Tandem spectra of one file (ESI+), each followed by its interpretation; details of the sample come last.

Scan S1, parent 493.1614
big peaks (>30%):
265.0832 [C15H14NaO3+]
mid-size peaks (10-30%):
251.0706 [C16H11O3+] 267.1000 269.0810 [C16H13O4+] 281.0747 386.1128
small peaks (<10%):
229.0842 [C12H14NaO3+] 265.0406 266.0852 285.1110 378.1157 395.1131
Interpretation: Ion C29H26NaO6+, likely [M+Na]+ of C29H26O6; structure open. This scan alone may not settle the call. RT 6.0 min.

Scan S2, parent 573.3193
big peaks (>30%):
243.1719 [C15H24NaO+] 345.2395 [C20H34NaO3+] 349.1399 [C20H22NaO4+]
mid-size peaks (10-30%):
81.0299 125.0566 [C5H10NaO2+] 346.2434
small peaks (<10%):
76.9132 126.0585 163.1508 183.0974 203.1804 [C15H23+] 244.1765 251.0703 [C16H11O3+] 271.0929 [C14H16NaO4+] 331.2242 [C19H32NaO3+] 345.2004 347.2559 [C20H36NaO3+] 349.0571 350.1503 379.0675
Interpretation: Ion formula probably C34H46NaO6+. RT 6.0 min.

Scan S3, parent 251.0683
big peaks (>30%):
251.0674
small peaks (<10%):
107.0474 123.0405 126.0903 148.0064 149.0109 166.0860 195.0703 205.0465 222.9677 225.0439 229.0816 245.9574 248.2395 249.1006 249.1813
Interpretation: Composition C14H12NaO3+; not identified further. This ion alone may not settle the call. RT 5.9 min.

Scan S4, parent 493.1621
big peaks (>30%):
251.0703 [C16H11O3+] 265.0840 [C15H14NaO3+] 266.0878 267.0967
mid-size peaks (10-30%):
269.0781 [C14H14NaO4+] 386.1055
small peaks (<10%):
177.0598 187.0386 [C11H7O3+] 211.0808 214.0558 217.0784 223.1022 229.0838 [C12H14NaO3+] 249.0742 [C11H14NaO5+] 252.0674 265.1277 267.0496 268.0976 275.0849 276.0369 281.0762 283.0932 [C15H16NaO4+] 285.0492 285.1049 371.1037 [C25H16NaO2+ loss of C4H10O4] 377.1090 378.1242 379.1164 380.1185 386.2338 389.1737 395.1060
Interpretation: Ion formula probably C29H26NaO6+. RT 5.9 min.

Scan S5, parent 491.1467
big peaks (>30%):
265.0836 [C15H14NaO3+]
mid-size peaks (10-30%):
214.0581 229.0846 243.1024 [C15H15O3+] 251.0664 [C14H12NaO3+] 260.0964 266.0890 267.0963 386.1125 [C22H19NaO5+•]
small peaks (<10%):
163.1468 170.9259 184.9848 191.0545 [C7H11O6+] 204.0759 216.9549 229.0504 [C13H9O4+] 230.0576 239.0010 242.0859 245.1245 247.0895 257.0655 259.0935 [C13H16NaO4+] 261.0976 261.1729 267.0309 269.0713 277.1346 281.0766 284.1124 344.2378 377.0985 [C20H18NaO6+ loss of C9H6] 378.1232 394.6568 396.1133 469.8448
Interpretation: Ion formula probably C29H24NaO6+. This ion alone may not settle the call. RT 6.0 min.

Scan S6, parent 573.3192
big peaks (>30%):
125.0566 [C5H10NaO2+] 243.1708 [C15H24NaO+] 345.2396 [C20H34NaO3+] 349.1428 [C22H21O4+]
mid-size peaks (10-30%):
81.0306 [C3H6NaO+] 251.0722 346.2456
small peaks (<10%):
133.0994 183.0959 244.1685 321.1053 327.1610 379.0686
Interpretation: Ion formula probably C34H46NaO6+. RT 6.0 min.

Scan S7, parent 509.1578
big peaks (>30%):
251.0683 [C14H12NaO3+] 281.0787 [C15H14NaO4+]
mid-size peaks (10-30%):
265.0860 [C17H13O3+] 269.0820 [C16H13O4+] 282.0822 299.0909 [C17H15O5+]
small peaks (<10%):
252.0750 267.0990 [C15H16NaO3+] 300.0955
Interpretation: Ion C29H26NaO7+, likely [M+Na]+ of C29H26O7; structure open. This scan alone may not settle the call. RT 5.9 min.

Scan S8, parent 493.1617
big peaks (>30%):
251.0663 265.0842 [C15H14NaO3+] 266.0872 267.0994 [C15H16NaO3+]
mid-size peaks (10-30%):
386.1062
small peaks (<10%):
185.0773 [C7H14NaO4+] 213.0558 237.8394 245.1142 [C13H18NaO3+] 249.1865 252.0678 263.0697 [C17H11O3+] 269.0811 [C16H13O4+] 275.0802 283.0849 285.0971 371.0953 378.1069 380.1180 481.0508
Interpretation: Ion C29H26NaO6+, likely [M+Na]+ of C29H26O6; structure open. This scan alone may not settle the call. RT 6.0 min.

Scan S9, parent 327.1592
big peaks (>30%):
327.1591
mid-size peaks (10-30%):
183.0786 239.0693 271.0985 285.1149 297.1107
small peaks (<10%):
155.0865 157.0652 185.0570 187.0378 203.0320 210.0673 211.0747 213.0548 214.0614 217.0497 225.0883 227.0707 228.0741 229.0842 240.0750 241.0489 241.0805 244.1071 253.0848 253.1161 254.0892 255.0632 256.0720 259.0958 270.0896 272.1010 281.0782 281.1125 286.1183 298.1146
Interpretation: Ion C20H23O4+, likely [M+H]+ of C20H22O4; structure open. RT 5.9 min.

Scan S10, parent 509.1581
big peaks (>30%):
251.0679 [C14H12NaO3+] 281.0793
mid-size peaks (10-30%):
252.0729 265.0909 282.0826 299.0916 [C17H15O5+]
small peaks (<10%):
269.0800 [C16H13O4+]
Interpretation: Ion C29H26NaO7+, likely [M+Na]+ of C29H26O7; structure open. This scan alone may not settle the call. RT 5.9 min.

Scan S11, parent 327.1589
big peaks (>30%):
327.1595 [precursor]
mid-size peaks (10-30%):
239.0713 [C15H11O3+ loss of C5H12O] 259.0961 [C15H15O4+ loss of C5H8] 271.0989 285.1124 [C17H17O4+ loss of C3H6] 297.1114 [C18H17O4+ loss of C2H6]
small peaks (<10%):
137.9493 145.0641 [C10H9O+ loss of C10H14O3] 153.0693 [C12H9+ loss of C8H14O4] 155.0867 163.1470 [C12H19+ loss of C8H4O4] 183.0810 [C13H11O+ loss of C7H12O3] 185.0618 191.0345 [C10H7O4+ loss of C10H16] 192.0587 203.0321 211.0735 213.0523 217.0481 225.0854 227.0709 [C14H11O3+ loss of C6H12O] 228.0704 229.0507 229.0812 231.0655 [C13H11O4+ loss of C7H12] 240.0754 241.0474 242.0461 243.0702 243.1012 [C15H15O3+ loss of C5H8O] 251.0672 253.0834 255.0640 [C15H11O4+ loss of C5H12] 272.1000 296.1415 298.1155
Interpretation: Ion C20H23O4+, likely [M+H]+ of C20H22O4; structure open. This scan alone may not settle the call. RT 6.0 min.
Structure candidates for C20H22O4 [M+H]+, most likely first: 9% Dentatin, C=CC(C)(C)c1c2c(c(OC)c3ccc(=O)oc13)C=CC(C)(C)O2; 7% C=CC(C)(C)c1c(OC)c2c(c3ccc(=O)oc13)OC(C)(C)C=C2; 84% not listed

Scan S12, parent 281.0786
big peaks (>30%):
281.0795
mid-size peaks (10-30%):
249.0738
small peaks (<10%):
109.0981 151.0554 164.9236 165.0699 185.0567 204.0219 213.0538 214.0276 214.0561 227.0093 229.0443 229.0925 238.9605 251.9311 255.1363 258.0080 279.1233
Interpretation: Composition C15H14NaO4+; not identified further. This ion alone may not settle the call. RT 5.9 min.

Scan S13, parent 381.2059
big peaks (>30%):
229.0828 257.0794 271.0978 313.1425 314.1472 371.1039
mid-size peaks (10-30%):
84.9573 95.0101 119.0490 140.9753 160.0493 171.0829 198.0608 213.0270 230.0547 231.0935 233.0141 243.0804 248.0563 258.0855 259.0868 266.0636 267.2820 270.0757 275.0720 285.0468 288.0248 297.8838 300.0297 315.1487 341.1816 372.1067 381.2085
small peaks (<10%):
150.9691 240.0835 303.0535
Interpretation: Ion formula probably C24H29O4+. Much of the strong signal is not assigned to this ion. RT 5.9 min.

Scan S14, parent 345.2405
big peaks (>30%):
81.0318 [C3H6NaO+] 125.0573 [C5H10NaO2+] 243.1720 [C15H24NaO+ loss of C5H10O2] 244.1790
mid-size peaks (10-30%):
81.0689 [C6H9+] 143.0691 303.1931 [C17H28NaO3+ loss of C3H6] 323.1207 345.2454
small peaks (<10%):
79.0012 93.0752 105.0646 120.0880 123.0410 [C5H8NaO2+] 123.1169 [C9H15+] 126.0699 137.1376 152.1533 161.1371 163.1548 175.0001 187.0372 189.0522 [C9H10NaO3+ loss of C11H24] 213.0576 221.1867 [C13H26NaO+ loss of C7H8O2] 238.0854 245.0792 245.1587 261.1846 [C17H25O2+ loss of C3H9NaO] 267.1058 320.0875 324.1091 332.0609 341.0255 343.1144 343.2270
Interpretation: Ion formula probably C20H34NaO3+. RT 6.0 min.

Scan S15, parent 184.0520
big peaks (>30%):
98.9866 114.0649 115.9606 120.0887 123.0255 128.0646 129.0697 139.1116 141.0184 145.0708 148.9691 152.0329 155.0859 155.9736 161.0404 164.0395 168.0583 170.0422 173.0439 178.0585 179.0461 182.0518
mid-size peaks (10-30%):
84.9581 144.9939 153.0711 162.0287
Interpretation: No annotation. RT 5.9 min.

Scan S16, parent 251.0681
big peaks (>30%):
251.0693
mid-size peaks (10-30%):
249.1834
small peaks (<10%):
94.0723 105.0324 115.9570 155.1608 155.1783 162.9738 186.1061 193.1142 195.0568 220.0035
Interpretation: Composition C14H12NaO3+; not identified further. This ion alone may not settle the call. RT 5.9 min.

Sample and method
Mass spectrometer: maXis 4G
Sample: run type: blank; method: maXis 4G LC-MS
Dataset: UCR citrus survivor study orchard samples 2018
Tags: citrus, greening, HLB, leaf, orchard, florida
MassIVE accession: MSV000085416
